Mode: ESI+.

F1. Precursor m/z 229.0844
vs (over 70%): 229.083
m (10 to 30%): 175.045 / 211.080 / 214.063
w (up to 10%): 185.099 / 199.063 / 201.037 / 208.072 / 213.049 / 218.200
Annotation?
Ion formula C14H13O3+; adduct and structure open. This scan alone may not settle the call. RT = 404 s

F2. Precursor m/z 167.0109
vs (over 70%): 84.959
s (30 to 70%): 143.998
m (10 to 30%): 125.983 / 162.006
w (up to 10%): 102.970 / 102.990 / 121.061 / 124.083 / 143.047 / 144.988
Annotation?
Reads as inorganic or metal-containing ion. (p = 0.80). RT = 385 s

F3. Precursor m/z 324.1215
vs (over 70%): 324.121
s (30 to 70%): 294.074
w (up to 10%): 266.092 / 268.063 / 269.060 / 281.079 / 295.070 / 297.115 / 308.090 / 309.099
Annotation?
Ion formula C19H18NO4+; adduct and structure open. This scan alone may not settle the call. (p = 0.94). RT = 395 s.
Assigned peaks: 324.121 C19H18NO4+ precursor; 308.090 C18H14NO4+ (CH4 lost); 294.074 C17H12NO4+ (C2H6 lost); 281.079 C17H13O4+ (C2H5N lost)

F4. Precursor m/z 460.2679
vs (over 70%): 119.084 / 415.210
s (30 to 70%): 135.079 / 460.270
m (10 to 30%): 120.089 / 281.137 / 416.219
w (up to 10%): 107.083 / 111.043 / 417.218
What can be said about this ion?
Tentative composition C26H38NO6+. (p = 0.59). RT = 364 s.
Assigned peaks: 460.270 C26H38NO6+ precursor; 415.210 C24H31O6+ (C2H7N lost); 281.137 C15H21O5+; 135.079 C9H11O+; 119.084 C9H11+; 111.043 C6H7O2+

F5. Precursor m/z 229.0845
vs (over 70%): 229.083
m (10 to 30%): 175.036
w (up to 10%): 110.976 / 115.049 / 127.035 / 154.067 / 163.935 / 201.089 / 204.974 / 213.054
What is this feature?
Ion formula C14H13O3+; adduct and structure open. This scan alone may not settle the call. RT = 359 s

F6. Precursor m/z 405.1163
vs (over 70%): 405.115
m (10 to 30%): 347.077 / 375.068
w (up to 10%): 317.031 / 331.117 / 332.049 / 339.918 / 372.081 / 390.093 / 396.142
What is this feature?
Tentative composition C20H21O9+. RT = 357 s

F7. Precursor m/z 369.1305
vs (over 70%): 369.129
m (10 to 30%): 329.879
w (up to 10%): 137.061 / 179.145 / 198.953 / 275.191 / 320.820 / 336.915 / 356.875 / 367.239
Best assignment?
Tentative composition C19H22NaO6+. This scan alone may not settle the call. RT = 354 s

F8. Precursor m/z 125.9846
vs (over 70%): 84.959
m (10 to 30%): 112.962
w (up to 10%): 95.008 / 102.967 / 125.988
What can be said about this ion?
Reads as inorganic or metal-containing ion. This scan alone may not settle the call. (p = 0.76). RT = 377 s

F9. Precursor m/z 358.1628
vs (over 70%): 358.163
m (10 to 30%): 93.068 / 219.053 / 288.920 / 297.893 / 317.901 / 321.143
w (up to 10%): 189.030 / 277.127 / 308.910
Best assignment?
Tentative composition C20H24NO5+. This scan alone may not settle the call. RT = 385 s

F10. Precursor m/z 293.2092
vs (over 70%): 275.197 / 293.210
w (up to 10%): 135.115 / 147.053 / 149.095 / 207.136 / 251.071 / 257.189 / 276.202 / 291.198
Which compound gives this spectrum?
Ion formula C18H29O3+; adduct and structure open. This scan alone may not settle the call. (p = 0.95). RT = 388 s.
Assigned peaks: 293.210 C18H29O3+ precursor; 275.197 C18H27O2+ (H2O lost); 257.189 C18H25O+ (2 H2O lost); 207.136 C13H19O2+ (C5H10O lost); 149.095 C10H13O+; 135.115 C10H15+

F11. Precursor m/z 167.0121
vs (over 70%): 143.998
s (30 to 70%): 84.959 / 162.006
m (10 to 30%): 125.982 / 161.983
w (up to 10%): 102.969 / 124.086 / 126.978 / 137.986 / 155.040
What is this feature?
Reads as calcium adduct ion (CaC5H7N2O2+). This scan alone may not settle the call. (p = 0.83). RT = 344 s

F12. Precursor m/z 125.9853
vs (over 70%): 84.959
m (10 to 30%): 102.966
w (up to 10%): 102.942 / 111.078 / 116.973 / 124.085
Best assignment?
Reads as calcium adduct ion (CaC3H4NO2+). (p = 0.89). RT = 413 s

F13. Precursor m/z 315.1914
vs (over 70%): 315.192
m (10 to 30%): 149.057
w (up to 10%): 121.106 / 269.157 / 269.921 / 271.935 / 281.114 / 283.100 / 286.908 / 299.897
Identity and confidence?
Ion formula C18H28NaO3+; adduct and structure open. Another ion of the same compound would help confirm this. RT = 387 s

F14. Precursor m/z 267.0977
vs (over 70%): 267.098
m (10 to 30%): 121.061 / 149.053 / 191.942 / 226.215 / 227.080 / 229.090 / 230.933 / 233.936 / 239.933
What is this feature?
Ion formula C15H16NaO3+; adduct and structure open. Another ion of the same compound would help confirm this. Some main peaks are unassigned, so the spectrum may be mixed. RT = 380 s

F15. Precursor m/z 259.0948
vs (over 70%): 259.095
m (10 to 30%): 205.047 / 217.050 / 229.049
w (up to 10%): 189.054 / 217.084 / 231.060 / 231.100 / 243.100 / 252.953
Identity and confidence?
Likely formula C15H14O4 ([M+H]+, ion C15H15O4+). (p = 0.72). RT = 365 s.
Assigned peaks: 259.095 C15H15O4+ precursor; 231.100 C14H15O3+ (CO lost); 229.049 C13H9O4+ (C2H6 lost); 217.084 C13H13O3+ (C2H2O lost); 205.047 C11H9O4+ (C4H6 lost); 189.054 C11H9O3+ (C4H6O lost)

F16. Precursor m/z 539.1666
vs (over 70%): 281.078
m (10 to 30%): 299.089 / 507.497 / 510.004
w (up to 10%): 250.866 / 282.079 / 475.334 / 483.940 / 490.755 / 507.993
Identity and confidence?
Tentative composition C30H28NaO8+. (p = 0.86). RT = 368 s.
Assigned peaks: 299.089 C17H15O5+

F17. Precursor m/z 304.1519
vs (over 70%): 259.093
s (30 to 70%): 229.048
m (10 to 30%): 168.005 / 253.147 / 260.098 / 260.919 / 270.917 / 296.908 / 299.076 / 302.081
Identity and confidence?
Tentative composition C17H22NO4+. This scan alone may not settle the call. Some main peaks are unassigned, so the spectrum may be mixed. RT = 349 s

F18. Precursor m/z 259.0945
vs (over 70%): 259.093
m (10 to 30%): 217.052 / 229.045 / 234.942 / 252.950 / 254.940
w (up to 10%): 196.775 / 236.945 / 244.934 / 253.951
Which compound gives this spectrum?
Ion formula C15H15O4+; adduct and structure open. This scan alone may not settle the call. RT = 413 s

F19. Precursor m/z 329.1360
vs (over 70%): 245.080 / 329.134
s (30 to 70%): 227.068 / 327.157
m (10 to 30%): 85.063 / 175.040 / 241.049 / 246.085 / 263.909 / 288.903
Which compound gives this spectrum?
Likely formula C19H20O5 ([M+H]+, ion C19H21O5+). This scan alone may not settle the call. (p = 0.77). RT = 355 s.
Chance of each structure for C19H22O6 [M+H-H2O]+: 0.10 CC(C)CC(=O)OC1C(O)c2c(ccc3ccc(=O)oc23)OC1(C)C; 0.05 CC1(C)Oc2ccc3ccc(=O)oc3c2C(O)C1OC1CCCCO1; 0.85 not listed
Assigned peaks: 329.134 C19H21O5+ precursor; 245.080 C14H13O4+ (C5H8O lost); 241.049 C14H9O4+ (C5H12O lost); 227.068 C14H11O3+; 85.063 C5H9O+

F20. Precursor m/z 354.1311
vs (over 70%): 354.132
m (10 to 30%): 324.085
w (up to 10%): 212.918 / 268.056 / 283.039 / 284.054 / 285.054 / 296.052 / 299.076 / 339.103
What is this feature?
Ion formula C20H20NO5+; adduct and structure open. This scan alone may not settle the call. (p = 0.95). RT = 397 s.
Assigned peaks: 354.132 C20H20NO5+ precursor; 324.085 C18H14NO5+ (C2H6 lost); 296.052 C16H10NO5+ (C4H10 lost); 284.054 C15H10NO5+ (C5H10 lost); 268.056 C15H10NO4+ (C5H10O lost)

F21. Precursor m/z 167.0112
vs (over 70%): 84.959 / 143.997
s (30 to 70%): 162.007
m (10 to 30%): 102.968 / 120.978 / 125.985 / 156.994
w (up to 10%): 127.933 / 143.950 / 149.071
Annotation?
Reads as inorganic or metal-containing ion. (p = 0.80). RT = 417 s

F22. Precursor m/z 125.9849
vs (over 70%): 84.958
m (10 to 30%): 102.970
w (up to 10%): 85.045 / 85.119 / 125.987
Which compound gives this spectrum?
Reads as calcium adduct ion (CaC3H4NO2+). This scan alone may not settle the call. (p = 0.88). RT = 345 s

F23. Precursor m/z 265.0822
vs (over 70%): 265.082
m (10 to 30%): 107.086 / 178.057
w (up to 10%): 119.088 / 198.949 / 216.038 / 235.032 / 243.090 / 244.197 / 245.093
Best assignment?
Ion formula C15H14NaO3+; adduct and structure open. Another ion of the same compound would help confirm this. RT = 364 s

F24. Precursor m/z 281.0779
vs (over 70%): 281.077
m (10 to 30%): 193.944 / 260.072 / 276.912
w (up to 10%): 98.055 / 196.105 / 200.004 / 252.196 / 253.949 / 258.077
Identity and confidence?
Tentative composition C15H14NaO4+. This scan alone may not settle the call. RT = 346 s

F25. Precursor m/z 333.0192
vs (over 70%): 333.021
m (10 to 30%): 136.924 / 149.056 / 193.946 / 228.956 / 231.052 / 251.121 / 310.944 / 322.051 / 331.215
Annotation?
Tentative composition C14H9ClF2N2NaO2+. This scan alone may not settle the call. RT = 368 s

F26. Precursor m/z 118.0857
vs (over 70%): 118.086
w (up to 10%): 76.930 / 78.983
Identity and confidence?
Tentative composition C5H12NO2+. RT = 344 s

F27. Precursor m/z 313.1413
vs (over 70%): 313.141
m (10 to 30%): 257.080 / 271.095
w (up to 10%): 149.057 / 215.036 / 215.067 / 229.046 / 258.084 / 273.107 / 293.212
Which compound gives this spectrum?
Tentative composition C19H21O4+. (p = 0.61). RT = 407 s.
Assigned peaks: 313.141 C19H21O4+ precursor; 271.095 C16H15O4+ (C3H6 lost); 257.080 C15H13O4+ (C4H8 lost); 229.046 C13H9O4+ (C6H12 lost); 215.067 C13H11O3+ (C6H10O lost); 149.057 C9H9O2+

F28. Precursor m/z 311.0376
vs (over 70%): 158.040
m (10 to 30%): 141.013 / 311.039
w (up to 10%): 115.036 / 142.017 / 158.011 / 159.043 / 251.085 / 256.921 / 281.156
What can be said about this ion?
[M+H]+ of C14H9ClF2N2O2, probably Diflubenzuron, O=C(NC(=O)c1c(F)cccc1F)Nc1ccc(Cl)cc1. Likely class: Benzene and substituted derivatives. (p = 0.89). RT = 371 s.
Chance of each structure for C14H9ClF2N2O2 [M+H]+: 0.89 Diflubenzuron, O=C(NC(=O)c1c(F)cccc1F)Nc1ccc(Cl)cc1; 0.11 not listed

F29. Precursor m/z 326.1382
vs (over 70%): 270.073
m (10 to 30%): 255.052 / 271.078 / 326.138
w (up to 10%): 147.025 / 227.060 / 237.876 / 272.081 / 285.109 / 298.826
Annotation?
Likely formula C19H19NO4 ([M+H]+, ion C19H20NO4+). This scan alone may not settle the call. (p = 0.71). RT = 371 s.
Chance of each structure for C19H19NO4 [M+H]+: 0.10 Buxifoliadine C, COc1cc2[nH]c3c(O)cccc3c(=O)c2c(O)c1CC=C(C)C; 0.03 Junosine, CC(C)=CCc1c(O)cc2c(c1O)c(=O)c1cccc(O)c1n2C; 0.03 Glycocitrine-I, CC(C)=CCc1c(O)cc(O)c2c(=O)c3cccc(O)c3n(C)c12; 0.84 not listed
Assigned peaks: 326.138 C19H20NO4+ precursor; 270.073 C15H12NO4+ (C4H8 lost)

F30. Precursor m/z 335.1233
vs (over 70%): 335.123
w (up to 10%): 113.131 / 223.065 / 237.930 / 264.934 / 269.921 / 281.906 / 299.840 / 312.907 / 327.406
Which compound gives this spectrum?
Tentative composition C19H20NaO4+. Another ion of the same compound would help confirm this. RT = 407 s

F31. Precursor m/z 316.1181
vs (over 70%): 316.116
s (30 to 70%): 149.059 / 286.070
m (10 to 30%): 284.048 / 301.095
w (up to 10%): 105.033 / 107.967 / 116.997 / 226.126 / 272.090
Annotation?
Tentative composition C17H18NO5+. (p = 0.61). RT = 362 s.
Chance of each structure for C17H17NO5 [M+H]+: 0.31 citpressine II, COc1cc(O)c2c(=O)c3ccc(OC)c(OC)c3n(C)c2c1; 0.04 2,3,7,8-tetramethoxy-5H-phenanthridin-6-one, COc1cc2[nH]c(=O)c3c(OC)c(OC)ccc3c2cc1OC; 0.03 Normelicopicine, COc1c(OC)c(OC)c2c(c1O)c(=O)c1ccccc1n2C; 0.62 not listed
Assigned peaks: 316.116 C17H18NO5+ precursor; 286.070 C15H12NO5+ (C2H6 lost); 272.090 C15H14NO4+ (C2H4O lost); 149.059 C9H9O2+; 105.033 C7H5O+

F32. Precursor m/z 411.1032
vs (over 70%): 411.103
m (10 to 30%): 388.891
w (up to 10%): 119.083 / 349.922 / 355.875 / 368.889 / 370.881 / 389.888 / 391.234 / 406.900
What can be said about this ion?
Tentative composition C20H20NaO8+. This scan alone may not settle the call. RT = 361 s

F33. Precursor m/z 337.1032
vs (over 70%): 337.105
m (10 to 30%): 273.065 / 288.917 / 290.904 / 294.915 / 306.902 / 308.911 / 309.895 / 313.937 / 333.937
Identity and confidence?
Tentative composition C18H18NaO5+. Another ion of the same compound would help confirm this. Some main peaks are unassigned, so the spectrum may be mixed. RT = 385 s

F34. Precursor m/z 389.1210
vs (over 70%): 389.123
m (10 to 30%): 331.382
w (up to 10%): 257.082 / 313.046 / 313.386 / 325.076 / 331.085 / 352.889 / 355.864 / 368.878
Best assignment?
Ion formula C20H21O8+; adduct and structure open. This scan alone may not settle the call. RT = 354 s

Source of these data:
Organism: Citrus sinensis
Acquired on: maXis 4G
Preparation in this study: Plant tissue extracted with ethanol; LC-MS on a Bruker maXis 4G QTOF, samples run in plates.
Health: Sick
Genotype: rootstock: Sour Orange
Hlb disease rating: 3
Material: Roots
Strain: Parson Brown
Dataset: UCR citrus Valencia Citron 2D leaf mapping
